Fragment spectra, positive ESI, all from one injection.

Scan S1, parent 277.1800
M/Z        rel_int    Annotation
57.0706    11         C4H9+
123.1170   5          C9H15+
133.0648   4
148.0783   3
171.1374   3
176.2277   3
179.1064   10         C11H15O2+ (loss of C6H10O)
213.9227   5
235.1692   100        C15H23O2+ (loss of C2H2O)
236.1729   11
277.1784   88         precursor
Annotation?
C17H25O3+; most likely C17H24O3 as [M+H]+. No structure assigned. Retention 3.6 min.
Possible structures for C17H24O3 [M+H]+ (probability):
  (2,6-ditert-butyl-4-formylphenyl) acetate, CC(=O)Oc1c(C(C)(C)C)cc(C=O)cc1C(C)(C)C 20%
  (2,4-ditert-butyl-6-formylphenyl) acetate, CC(=O)Oc1c(C=O)cc(C(C)(C)C)cc1C(C)(C)C 5%
  (3,6-ditert-butyl-2-formylphenyl) acetate, CC(=O)Oc1c(C(C)(C)C)ccc(C(C)(C)C)c1C=O 3%
  CC(=O)OC=C1C=C(C(C)(C)C)C(=O)C(C(C)(C)C)=C1 3%
  not listed 69%

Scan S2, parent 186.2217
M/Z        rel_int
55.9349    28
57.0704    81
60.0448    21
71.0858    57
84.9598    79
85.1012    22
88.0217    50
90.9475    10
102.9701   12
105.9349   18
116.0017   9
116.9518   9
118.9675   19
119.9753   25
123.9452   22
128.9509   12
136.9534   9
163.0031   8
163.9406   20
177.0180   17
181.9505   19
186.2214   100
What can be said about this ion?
Ion formula C12H28N+; adduct and structure open. Much of the strong signal is not assigned to this ion. Retention 3.5 min.

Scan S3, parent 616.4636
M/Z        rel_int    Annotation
57.0340    10         C3H5O+
59.0496    100        C3H7O+
117.0911   36         C6H13O2+
175.1326   13         C9H19O3+
233.1756   3
447.3470   4
What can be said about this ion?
[M+NH4]+ of C30H62O11, probably PPG (10), CC(O)COC(C)COC(C)COC(C)COC(C)COC(C)COC(C)COC(C)COC(C)COC(C)CO. Retention 3.7 min.
Possible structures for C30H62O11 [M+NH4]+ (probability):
  PPG (10), CC(O)COC(C)COC(C)COC(C)COC(C)COC(C)COC(C)COC(C)COC(C)COC(C)CO 81%
  CC(O)COC(C)COC(C)COC(C)COC(C)COCC(C)OCC(C)OCC(C)OCC(C)OCC(C)O 6%
  not listed 13%

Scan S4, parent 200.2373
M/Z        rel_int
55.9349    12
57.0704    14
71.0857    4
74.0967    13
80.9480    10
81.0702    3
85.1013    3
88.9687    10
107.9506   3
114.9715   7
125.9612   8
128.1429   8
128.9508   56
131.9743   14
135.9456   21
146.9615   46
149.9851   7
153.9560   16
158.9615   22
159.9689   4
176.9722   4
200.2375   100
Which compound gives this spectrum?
Tentative composition C13H30N+. Much of the strong signal is not assigned to this ion. Retention 3.7 min.

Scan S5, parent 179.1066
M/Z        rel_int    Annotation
56.9653    34
57.0340    75         C3H5O+
58.0657    15
73.0287    54         C3H5O2+
74.0324    3
88.0218    4
91.0543    7          C7H7+ (loss of C4H8O2)
96.0612    3
97.9916    20
116.0021   12
119.0492   37         C8H7O+ (loss of C3H8O)
120.0528   4
127.1682   3
135.0828   3
151.0756   30         C9H11O2+ (loss of C2H4)
155.9745   6
161.0598   5
179.1067   100        precursor
Which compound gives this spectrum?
C11H15O2+; most likely C11H14O2 as [M+H]+. No structure assigned. Retention 3.6 min.
Possible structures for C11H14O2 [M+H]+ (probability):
  1-(4-ethoxyphenyl)propan-1-one, CCOc1ccc(C(=O)CC)cc1 10%
  not listed 90%

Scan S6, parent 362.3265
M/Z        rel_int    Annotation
57.0705    9          C4H9+
71.9909    4
80.9482    8
90.9770    7
118.0862   40         C5H12NO2+
143.8723   4
149.0248   6
163.8240   6
212.2373   97         C14H30N+
310.9796   5
325.2813   4
362.3266   100        precursor
What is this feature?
C20H44NO4+; most likely C20H43NO4 as [M+H]+. No structure assigned. Likely class: Organonitrogen compounds. Retention 3.7 min.

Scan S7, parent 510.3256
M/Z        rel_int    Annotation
55.0186    12         C3H3O+
59.0496    26         C3H7O+
73.0290    12         C3H5O2+
113.0597   100        C6H9O2+
117.0916   8          C6H13O2+
131.0699   19         C6H11O3+
189.1134   9
Best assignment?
C24H48NO10+; most likely C24H44O10 as [M+NH4]+. No structure assigned. Retention 3.7 min.

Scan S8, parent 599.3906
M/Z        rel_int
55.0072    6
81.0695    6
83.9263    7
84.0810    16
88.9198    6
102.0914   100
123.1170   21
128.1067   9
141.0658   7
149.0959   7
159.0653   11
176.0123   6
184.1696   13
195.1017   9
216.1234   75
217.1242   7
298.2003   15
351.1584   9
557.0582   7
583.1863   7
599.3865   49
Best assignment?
Small ions: 159.0653 C7H11O4+, 149.0959 C10H13O+, 141.0658 C6H9N2O2+, 123.1170 C9H15+, 102.0914 C5H12NO+, 84.0810 C5H10N+, 81.0695 C6H9+. Candidate ion formulas, none certain: C31H55N2O9+ (71% of fragment height). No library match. Retention 3.6 min.

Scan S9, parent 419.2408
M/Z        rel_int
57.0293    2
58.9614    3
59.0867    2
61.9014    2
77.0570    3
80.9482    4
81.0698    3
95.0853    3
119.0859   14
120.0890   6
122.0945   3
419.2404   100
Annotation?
Ion formula C22H36NaO6+; adduct and structure open. This scan alone may not settle the call. Retention 3.7 min.

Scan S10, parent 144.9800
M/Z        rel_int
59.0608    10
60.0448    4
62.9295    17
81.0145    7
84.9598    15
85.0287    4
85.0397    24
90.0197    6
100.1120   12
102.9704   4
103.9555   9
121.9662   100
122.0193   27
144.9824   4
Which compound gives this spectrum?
Precursor loses C2H4O2 to 84.9598. Formula: undetermined. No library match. Retention 3.8 min.

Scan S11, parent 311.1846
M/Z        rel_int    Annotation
57.0704    12         C4H9+
111.0442   4          C6H7O2+
153.0546   9          C8H9O3+
181.0501   5          C9H9O4+
191.1069   7          C12H15O2+
209.1174   100        C12H17O3+
210.1206   7
237.1123   84         C13H17O4+ (loss of C4H10O)
238.1156   5
255.1230   16         C13H19O5+ (loss of C4H8)
293.1749   8          C17H25O4+ (loss of H2O)
311.1850   6          precursor
Best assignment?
C17H27O5+; most likely C17H26O5 as [M+H]+. No structure assigned. Retention 3.6 min.

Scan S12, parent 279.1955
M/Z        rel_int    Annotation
55.0548    7          C4H7+
57.0704    11         C4H9+
67.0547    8          C5H7+
69.0339    17         C4H5O+
72.9987    7
80.9480    100
81.0700    15         C6H9+
83.0493    7          C5H7O+
90.9768    10
93.0699    8          C7H9+
95.0857    15         C7H11+
107.0854   10         C8H11+
109.1011   11         C8H13+
123.1170   31         C9H15+
129.0546   8          C6H9O3+
133.0650   36         C9H9O+
134.1052   7
137.0963   69         C9H13O+
140.9894   8
145.1016   8          C11H13+
149.0237   53
279.1943   49         precursor
Identity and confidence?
Ion formula C17H27O3+; adduct and structure open. Retention 3.8 min.
Possible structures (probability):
  10-Deoxymethynolide, CCC1OC(=O)C(C)C(O)C(C)CC(C)C(=O)C=CC1C as [M+H-H2O]+ 12%
  7-Deacetoxyolepupuane, CC(=O)OC1OC=C2CCC3C(C)(C)CCCC3(C)C21 as [M+H]+ 7%
  C=C1CCCC(C)(C)C1CC=C(C=O)CCOC(C)=O as [M+H]+ 6%
  not listed 75%

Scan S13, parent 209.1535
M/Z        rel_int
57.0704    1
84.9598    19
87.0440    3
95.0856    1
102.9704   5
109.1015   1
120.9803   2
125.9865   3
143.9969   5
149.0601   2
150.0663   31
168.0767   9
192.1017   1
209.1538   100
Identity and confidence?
Ion formula C13H21O2+; adduct and structure open. This scan alone may not settle the call. Retention 3.6 min.

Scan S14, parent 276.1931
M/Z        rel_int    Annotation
57.0706    3          C4H9+
81.0703    3
89.0804    2
93.0704    3
95.0855    3
105.0708   3          C8H9+
107.0858   3
133.0649   73         C9H9O+
134.0692   5
135.1179   4          C10H15+
161.1335   3
191.1805   3
193.8898   3
217.1951   5
217.7618   3
229.9292   3
235.1699   16         C15H23O2+ (loss of H4NNa)
257.2671   4
276.1933   100        precursor
Annotation?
Tentative composition C15H27NNaO2+. Another ion of the same compound would help confirm this. Retention 3.7 min.

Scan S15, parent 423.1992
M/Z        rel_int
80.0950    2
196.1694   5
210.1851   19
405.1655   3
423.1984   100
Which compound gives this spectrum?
Ion formula C20H32NaO8+; adduct and structure open. Another ion of the same compound would help confirm this. Retention 3.8 min.

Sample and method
Source given for the study: environmental samples
Acquired on: Q Exactive
Preparation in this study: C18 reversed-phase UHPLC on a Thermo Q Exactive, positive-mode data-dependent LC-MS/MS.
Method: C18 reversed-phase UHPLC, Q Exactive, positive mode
Data set: EMP 500 Metabolomics
Accession: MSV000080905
